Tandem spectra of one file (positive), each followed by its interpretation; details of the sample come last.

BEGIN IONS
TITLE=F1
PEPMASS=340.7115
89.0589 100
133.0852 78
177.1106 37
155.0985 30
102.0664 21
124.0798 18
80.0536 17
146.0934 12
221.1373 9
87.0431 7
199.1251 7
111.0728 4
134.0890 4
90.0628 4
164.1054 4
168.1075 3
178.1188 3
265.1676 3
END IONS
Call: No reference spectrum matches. No confident formula. By mass alone: 133.0852 C6H13O3+, 89.0589 C4H9O2+, 87.0431 C4H7O2+. Commonly read as 133.0852 (polyethylene glycol unit), 89.0589 (polyethylene glycol unit), though other structures fit. RT = 3.1 min

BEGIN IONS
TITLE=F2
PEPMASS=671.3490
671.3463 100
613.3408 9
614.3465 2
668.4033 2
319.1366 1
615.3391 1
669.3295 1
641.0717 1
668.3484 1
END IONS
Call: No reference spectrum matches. Formula candidates: C30H55O16+ 0.15. RT = 3.1 min

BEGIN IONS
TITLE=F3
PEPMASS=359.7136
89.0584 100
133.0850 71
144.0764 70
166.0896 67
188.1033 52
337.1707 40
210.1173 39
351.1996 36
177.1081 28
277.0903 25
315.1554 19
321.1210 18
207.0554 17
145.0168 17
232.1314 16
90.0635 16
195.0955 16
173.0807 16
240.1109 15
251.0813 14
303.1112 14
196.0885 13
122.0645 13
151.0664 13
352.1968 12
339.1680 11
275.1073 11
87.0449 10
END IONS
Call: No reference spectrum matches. No confident formula. By mass alone: 133.0850 C6H13O3+, 89.0584 C4H9O2+. Commonly read as 133.0850 (polyethylene glycol unit), 89.0584 (polyethylene glycol unit), though other structures fit. RT = 3.1 min

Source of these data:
Organism: Homo sapiens
Instrument: maXis impact HD
Study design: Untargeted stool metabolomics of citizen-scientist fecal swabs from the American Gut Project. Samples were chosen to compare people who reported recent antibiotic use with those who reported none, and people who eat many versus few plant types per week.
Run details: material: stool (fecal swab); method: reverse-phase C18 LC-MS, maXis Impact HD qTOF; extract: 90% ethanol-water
Project: American Gut Phase 1 - Metabolomics
